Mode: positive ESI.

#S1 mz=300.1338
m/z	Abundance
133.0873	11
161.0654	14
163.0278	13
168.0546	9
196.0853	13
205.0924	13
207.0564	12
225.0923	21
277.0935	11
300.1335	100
Ion formula probably C16H18N3O3+. This scan alone may not settle the call. RT = 174 s

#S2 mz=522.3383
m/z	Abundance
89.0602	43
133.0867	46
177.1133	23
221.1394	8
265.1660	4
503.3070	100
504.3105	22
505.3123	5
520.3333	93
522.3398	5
Low-mass fragments fit 89.0602 C4H9O2+. RT = 168 s

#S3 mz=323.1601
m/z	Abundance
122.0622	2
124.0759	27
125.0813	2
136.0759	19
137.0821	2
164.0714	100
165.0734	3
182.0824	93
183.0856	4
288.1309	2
Ion formula probably C16H23N2O5+. This scan alone may not settle the call. RT = 165 s

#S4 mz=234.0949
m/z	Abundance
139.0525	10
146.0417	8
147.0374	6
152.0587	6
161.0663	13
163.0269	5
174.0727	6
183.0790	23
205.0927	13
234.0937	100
Losses from the precursor: C2H4O2 to 174.0727. RT = 157 s

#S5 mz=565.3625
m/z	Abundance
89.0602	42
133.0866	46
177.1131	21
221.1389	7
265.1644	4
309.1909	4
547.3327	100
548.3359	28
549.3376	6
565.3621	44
Low-mass fragments fit 89.0602 C4H9O2+. RT = 171 s

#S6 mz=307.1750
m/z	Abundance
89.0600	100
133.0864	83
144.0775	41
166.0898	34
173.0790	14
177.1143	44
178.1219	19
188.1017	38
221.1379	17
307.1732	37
Low-mass fragments fit 89.0600 C4H9O2+. RT = 177 s

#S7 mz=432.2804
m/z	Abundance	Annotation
89.0600	20	C4H9O2+ from *CCOCCO
133.0863	28
177.1140	15	C11H15NO+•
221.1380	4	C10H21O5+ from *CCOCCOCCOCCOCCO
327.2019	4
371.2313	4
415.2541	100	C18H39O10+ loss of NH3
416.2582	18
417.2607	3
432.2808	37	C18H42NO10+ (precursor)
Likely Nonaethylene glycol, OCCOCCOCCOCCOCCOCCOCCOCCOCCO (C18H38O10, [M+NH4]+). Likely class: Organooxygen compounds. Estimated probability 0.87. RT = 153 s.
Possible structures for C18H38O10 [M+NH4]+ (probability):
- Nonaethylene glycol, OCCOCCOCCOCCOCCOCCOCCOCCOCCO (0.87)
- not listed (0.13)

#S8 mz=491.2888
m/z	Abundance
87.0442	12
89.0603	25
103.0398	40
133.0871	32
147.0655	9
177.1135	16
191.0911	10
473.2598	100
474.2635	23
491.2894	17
Ion formula probably C28H44O5P+. This spectrum alone may not be enough to confirm it. RT = 162 s

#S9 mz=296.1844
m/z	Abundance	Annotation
80.0553	21
87.0441	7	C4H7O2+
89.0601	100
102.0679	32
124.0816	26
133.0867	70
146.0944	9
155.1006	14
164.1057	6	C10H14NO+ loss of C6H12O3
177.1130	38
Ion formula probably C16H26NO4+. This scan alone may not settle the call. Estimated probability 0.79. RT = 176 s

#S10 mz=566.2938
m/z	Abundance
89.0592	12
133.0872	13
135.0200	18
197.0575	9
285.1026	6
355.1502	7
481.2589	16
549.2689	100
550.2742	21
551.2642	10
Losses from the precursor: NH3 to 549.2689. Low-mass fragments fit 89.0592 C4H9O2+. RT = 153 s

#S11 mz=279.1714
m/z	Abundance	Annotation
86.0973	14
120.0812	100	C8H10N+ loss of C7H13NO3
121.0872	7
132.1009	7	C6H14NO2+ loss of C9H9NO
160.0768	3
233.1684	9
234.1158	4
245.0779	3
262.1545	3
279.1711	24	C15H23N2O3+ (precursor)
Likely formula C15H22N2O3 ([M+H]+, ion C15H23N2O3+). Likely class: Carboxylic acids and derivatives. This scan alone may not settle the call. Estimated probability 0.80. RT = 152 s

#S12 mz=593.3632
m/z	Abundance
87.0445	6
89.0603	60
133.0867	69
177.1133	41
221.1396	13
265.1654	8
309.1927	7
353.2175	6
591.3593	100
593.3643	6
Low-mass fragments fit 89.0603 C4H9O2+, 87.0445 C4H7O2+. RT = 176 s

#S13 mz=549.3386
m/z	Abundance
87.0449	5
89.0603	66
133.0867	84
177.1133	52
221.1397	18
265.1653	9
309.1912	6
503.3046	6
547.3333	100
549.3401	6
Ion formula probably C24H51O13+. What was isolated is the M+2 isotope of that ion. Estimated probability 0.57. RT = 172 s

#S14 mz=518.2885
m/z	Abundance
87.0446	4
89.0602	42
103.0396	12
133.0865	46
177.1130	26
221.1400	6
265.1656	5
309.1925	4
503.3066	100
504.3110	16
Low-mass fragments fit 103.0396 C4H7O3+, 89.0602 C4H9O2+. RT = 169 s

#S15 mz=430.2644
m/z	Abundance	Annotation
87.0446	100	C4H7O2+
88.0475	5
89.0606	13
131.0716	7
133.0869	15
219.1257	9
413.2373	39	C18H37O10+ loss of NH3
414.2417	11
415.2492	7
430.2660	38	C18H40NO10+ (precursor)
Ion formula probably C18H40NO10+. This ion alone may not settle the call. Estimated probability 0.68. RT = 173 s

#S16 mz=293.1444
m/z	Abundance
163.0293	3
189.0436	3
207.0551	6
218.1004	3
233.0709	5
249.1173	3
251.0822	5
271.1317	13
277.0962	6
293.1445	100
Reads as calcium adduct ion (CaC15H25O3+). Estimated probability 0.55. RT = 171 s

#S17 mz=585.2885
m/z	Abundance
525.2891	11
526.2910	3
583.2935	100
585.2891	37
Ion formula probably C24H50KO13+. This scan alone may not settle the call. Much of the strong signal is not assigned to this ion. RT = 172 s

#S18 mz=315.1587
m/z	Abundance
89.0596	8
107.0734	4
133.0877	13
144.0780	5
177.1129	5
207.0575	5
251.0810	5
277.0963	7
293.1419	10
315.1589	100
Ion formula probably C19H23O4+. This scan alone may not settle the call. RT = 178 s

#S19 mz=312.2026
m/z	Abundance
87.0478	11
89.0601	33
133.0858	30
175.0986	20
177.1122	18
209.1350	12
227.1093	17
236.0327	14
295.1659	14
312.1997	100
Ion formula probably C13H30NO7+. This scan alone may not settle the call. RT = 154 s

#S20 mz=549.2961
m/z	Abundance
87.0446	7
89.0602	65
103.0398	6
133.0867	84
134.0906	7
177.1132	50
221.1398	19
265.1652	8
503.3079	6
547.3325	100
Low-mass fragments fit 89.0602 C4H9O2+, 87.0446 C4H7O2+. RT = 170 s

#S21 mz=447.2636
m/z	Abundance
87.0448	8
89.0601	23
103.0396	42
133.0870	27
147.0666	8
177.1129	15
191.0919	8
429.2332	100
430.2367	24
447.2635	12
Low-mass fragments fit 103.0396 C4H7O3+, 89.0601 C4H9O2+, 87.0448 C4H7O2+. RT = 156 s

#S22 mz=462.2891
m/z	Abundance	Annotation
87.0445	5	C4H7O2+
89.0602	96	C4H9O2+
90.0636	10
133.0867	100
134.0902	15
177.1129	51	C8H17O4+
178.1165	10
221.1392	13	C10H21O5+
459.2806	48
460.2840	39
Likely formula C19H40O11 ([M+NH4]+, ion C19H44NO11+). This scan alone may not settle the call. Estimated probability 0.85. RT = 161 s.
Possible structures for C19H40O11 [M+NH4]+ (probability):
- OCCOCCOCCOCCOCCOCCOCCOCCOCCOCO (0.23)
- COC(O)COCCOCCOCCOCCOCCOCCOCCOCCO (0.03)
- not listed (0.74)

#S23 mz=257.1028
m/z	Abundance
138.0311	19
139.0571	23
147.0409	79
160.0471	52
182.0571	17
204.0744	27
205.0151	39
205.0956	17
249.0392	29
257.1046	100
Unassigned. RT = 161 s

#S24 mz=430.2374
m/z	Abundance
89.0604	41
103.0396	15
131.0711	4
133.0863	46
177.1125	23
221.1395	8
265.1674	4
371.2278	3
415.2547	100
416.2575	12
Low-mass fragments fit 103.0396 C4H7O3+, 89.0604 C4H9O2+. RT = 158 s

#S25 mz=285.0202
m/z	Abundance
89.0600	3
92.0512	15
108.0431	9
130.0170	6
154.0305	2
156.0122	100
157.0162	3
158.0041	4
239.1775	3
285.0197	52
Likely Sulfachloropyridazine, Nc1ccc(S(=O)(=O)Nc2ccc(Cl)nn2)cc1 (C10H9ClN4O2S, [M+H]+). RT = 167 s

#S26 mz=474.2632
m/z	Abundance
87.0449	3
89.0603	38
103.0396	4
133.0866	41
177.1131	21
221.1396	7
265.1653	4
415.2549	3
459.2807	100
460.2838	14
Low-mass fragments fit 89.0603 C4H9O2+. RT = 162 s

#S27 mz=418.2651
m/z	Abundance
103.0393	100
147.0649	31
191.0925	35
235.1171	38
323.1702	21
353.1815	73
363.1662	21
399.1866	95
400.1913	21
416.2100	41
Low-mass fragments fit 103.0393 C4H7O3+. RT = 153 s

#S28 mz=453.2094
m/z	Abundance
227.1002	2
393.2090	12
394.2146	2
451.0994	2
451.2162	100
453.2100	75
Composition C18H38KO10+; not identified further. This ion alone may not settle the call. RT = 155 s

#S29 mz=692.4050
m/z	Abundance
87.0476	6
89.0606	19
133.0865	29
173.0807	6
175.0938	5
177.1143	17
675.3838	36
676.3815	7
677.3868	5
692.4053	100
Composition C30H62NO16+; not identified further. RT = 178 s

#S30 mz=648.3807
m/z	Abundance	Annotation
89.0593	16	C4H9O2+
99.0444	9	C5H7O2+
129.0540	5	C6H9O3+
133.0857	13
155.0715	10
177.1118	11	C8H17O4+
261.1348	5	C15H19NO3+•
631.3536	34	C28H55O15+ loss of NH3
632.3624	19
648.3785	100	C28H58NO15+ (precursor)
Likely formula C28H54O15 ([M+NH4]+, ion C28H58NO15+). Estimated probability 0.89. RT = 174 s.
Possible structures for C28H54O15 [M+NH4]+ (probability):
- OCCOCCOCCOCCOCCOCCOC1COC2C(OCCOCCOCCOCCOCCO)COC12 (in silico) (0.08)
- O=C(O)CCCCC(=O)OCCOCCOCCOCCOCCOCCOCCOCCOCCOCCOCCO (0.05)
- not listed (0.87)

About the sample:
Source: Homo sapiens
Mass spectrometer: maXis
Study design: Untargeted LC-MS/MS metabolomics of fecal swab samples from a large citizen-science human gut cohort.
Material: feces
Clinical group: unhealthy (not otherwise specified)
Extract: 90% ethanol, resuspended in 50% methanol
Project: AmericanGut3K dataset
